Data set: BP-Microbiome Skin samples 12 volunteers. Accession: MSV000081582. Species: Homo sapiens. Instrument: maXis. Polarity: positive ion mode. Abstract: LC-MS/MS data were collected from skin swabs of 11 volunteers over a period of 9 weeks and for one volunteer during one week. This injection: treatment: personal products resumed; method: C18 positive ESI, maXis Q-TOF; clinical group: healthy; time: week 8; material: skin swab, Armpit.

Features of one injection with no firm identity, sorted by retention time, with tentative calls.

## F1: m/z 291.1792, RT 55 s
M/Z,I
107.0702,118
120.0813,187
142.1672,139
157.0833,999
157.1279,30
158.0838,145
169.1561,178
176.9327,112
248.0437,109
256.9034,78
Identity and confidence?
By mass alone: 120.0813 C8H10N+, 107.0702 C4H11O3+.

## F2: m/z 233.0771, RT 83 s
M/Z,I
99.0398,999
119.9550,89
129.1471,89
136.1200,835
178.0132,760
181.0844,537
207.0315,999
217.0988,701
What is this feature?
Tentative composition C11H14NaO4+. Another ion of the same compound would help confirm this. Some main peaks are unassigned, so the spectrum may be mixed.

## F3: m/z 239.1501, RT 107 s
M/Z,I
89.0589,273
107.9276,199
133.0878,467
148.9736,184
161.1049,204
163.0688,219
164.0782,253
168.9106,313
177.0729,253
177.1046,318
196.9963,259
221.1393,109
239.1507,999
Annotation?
Precursor loses H2O to 221.1393. Ion formula C10H23O6+; adduct and structure open. A better scan would help confirm this. Some main peaks are unassigned, so the spectrum may be mixed.

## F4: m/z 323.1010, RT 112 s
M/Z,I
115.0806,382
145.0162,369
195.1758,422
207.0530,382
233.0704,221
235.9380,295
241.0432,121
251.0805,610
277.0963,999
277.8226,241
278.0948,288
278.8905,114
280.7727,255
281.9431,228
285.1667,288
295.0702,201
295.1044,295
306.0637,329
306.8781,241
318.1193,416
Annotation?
Precursor loses CO to 295.1044, C2H4 to 295.0702, CH2O2 to 277.0963.

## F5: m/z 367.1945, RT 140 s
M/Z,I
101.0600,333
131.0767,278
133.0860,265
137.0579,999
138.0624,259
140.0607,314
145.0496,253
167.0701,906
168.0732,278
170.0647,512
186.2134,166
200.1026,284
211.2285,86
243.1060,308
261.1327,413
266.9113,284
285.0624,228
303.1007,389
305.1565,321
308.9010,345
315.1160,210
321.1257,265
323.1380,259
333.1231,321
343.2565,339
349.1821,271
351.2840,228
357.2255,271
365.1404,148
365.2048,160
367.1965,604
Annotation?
Precursor loses H2O to 349.1821. Tentative composition C15H28N4NaO5+. Another ion of the same compound would help confirm this. Estimated probability 0.70.

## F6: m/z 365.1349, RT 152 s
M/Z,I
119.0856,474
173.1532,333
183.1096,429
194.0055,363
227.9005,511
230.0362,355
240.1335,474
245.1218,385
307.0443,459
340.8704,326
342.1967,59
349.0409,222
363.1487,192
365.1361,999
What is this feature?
Tentative composition C20H22NaO5+. Another ion of the same compound would help confirm this. Some main peaks are unassigned, so the spectrum may be mixed.

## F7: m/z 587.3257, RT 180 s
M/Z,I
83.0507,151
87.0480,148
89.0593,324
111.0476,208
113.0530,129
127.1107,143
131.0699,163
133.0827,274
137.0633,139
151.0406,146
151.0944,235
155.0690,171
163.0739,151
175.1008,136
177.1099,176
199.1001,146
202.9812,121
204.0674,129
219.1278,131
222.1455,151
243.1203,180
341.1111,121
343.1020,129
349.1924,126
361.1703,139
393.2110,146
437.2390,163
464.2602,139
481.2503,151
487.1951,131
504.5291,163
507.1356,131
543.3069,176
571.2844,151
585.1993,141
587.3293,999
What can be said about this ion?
Tentative composition C26H51O14+. A better scan would help confirm this. Some main peaks are unassigned, so the spectrum may be mixed.

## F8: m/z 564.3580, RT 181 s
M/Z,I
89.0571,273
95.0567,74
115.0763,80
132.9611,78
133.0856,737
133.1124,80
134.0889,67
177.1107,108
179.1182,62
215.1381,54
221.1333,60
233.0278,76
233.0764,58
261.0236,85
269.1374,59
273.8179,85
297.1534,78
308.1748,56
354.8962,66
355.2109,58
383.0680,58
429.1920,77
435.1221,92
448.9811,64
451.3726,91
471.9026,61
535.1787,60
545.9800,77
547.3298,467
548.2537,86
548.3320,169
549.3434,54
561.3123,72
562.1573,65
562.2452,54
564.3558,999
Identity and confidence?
Precursor loses NH3 to 547.3298. Tentative composition C24H54NO13+. Estimated probability 0.81.

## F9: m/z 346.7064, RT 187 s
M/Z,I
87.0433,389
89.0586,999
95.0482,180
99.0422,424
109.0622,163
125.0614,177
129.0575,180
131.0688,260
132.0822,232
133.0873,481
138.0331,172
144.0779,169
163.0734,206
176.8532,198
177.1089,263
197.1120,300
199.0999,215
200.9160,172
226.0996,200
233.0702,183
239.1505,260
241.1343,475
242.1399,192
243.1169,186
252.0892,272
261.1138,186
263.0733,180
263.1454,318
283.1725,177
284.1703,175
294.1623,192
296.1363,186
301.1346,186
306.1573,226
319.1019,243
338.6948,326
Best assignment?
By mass alone: 89.0586 C4H9O2+, 87.0433 C4H7O2+.

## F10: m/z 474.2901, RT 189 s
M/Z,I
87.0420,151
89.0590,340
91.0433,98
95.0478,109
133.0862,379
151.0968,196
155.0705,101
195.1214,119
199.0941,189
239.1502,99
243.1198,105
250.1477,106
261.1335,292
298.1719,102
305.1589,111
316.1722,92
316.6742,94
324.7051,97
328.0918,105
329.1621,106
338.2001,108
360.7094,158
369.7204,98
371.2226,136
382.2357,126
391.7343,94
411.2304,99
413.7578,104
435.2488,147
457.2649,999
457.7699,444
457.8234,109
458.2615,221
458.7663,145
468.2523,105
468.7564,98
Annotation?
Precursor loses NH3 to 457.2649. By mass alone: 89.0590 C4H9O2+.

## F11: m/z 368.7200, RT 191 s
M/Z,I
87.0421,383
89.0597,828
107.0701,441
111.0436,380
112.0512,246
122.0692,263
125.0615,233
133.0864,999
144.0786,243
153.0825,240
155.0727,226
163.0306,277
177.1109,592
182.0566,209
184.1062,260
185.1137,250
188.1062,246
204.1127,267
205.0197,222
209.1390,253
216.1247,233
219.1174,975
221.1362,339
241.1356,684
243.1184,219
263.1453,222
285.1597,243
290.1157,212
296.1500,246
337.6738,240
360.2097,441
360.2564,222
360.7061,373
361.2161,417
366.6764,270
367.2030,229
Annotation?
By mass alone: 107.0701 C4H11O3+, 89.0597 C4H9O2+.

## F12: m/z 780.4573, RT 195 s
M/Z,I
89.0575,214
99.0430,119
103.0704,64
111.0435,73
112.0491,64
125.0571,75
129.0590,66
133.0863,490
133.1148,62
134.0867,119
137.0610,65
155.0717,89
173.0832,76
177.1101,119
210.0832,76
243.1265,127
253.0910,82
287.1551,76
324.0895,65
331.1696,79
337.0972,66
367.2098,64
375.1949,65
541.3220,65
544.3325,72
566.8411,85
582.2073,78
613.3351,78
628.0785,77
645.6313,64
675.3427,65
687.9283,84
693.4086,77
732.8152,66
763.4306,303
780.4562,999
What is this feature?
Precursor loses NH3 to 763.4306. By mass alone: 112.0491 C4H6N3O+.

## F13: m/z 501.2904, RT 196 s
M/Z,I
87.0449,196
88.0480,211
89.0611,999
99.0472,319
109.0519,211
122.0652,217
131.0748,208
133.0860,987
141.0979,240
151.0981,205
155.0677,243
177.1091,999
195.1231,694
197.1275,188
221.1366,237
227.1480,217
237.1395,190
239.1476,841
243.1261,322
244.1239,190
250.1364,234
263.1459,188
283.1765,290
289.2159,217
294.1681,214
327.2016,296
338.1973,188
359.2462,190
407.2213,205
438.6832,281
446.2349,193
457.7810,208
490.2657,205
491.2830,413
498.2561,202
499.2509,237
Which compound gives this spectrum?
By mass alone: 87.0449 C4H7O2+.

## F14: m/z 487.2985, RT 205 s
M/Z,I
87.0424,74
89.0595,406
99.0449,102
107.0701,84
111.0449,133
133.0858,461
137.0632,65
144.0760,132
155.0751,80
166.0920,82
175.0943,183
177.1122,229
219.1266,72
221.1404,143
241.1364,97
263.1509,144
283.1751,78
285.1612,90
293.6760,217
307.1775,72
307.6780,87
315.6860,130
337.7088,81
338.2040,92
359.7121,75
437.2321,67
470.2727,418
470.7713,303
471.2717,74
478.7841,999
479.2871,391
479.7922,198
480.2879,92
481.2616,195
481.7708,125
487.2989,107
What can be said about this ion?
Precursor loses NH3 to 470.2727. By mass alone: 111.0449 C6H7O2+, 107.0701 C4H11O3+, 99.0449 C5H7O2+, 89.0595 C4H9O2+.

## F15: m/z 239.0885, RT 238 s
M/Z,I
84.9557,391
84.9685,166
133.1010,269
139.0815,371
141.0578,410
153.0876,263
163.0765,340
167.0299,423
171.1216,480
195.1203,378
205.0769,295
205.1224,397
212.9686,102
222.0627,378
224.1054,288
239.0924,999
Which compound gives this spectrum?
Precursor loses NH3 to 222.0627, C3H2O3 to 153.0876.

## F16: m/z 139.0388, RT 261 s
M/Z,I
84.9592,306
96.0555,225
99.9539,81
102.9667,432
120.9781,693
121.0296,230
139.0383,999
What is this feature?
Tentative composition C7H7O3+. Some main peaks are unassigned, so the spectrum may be mixed.
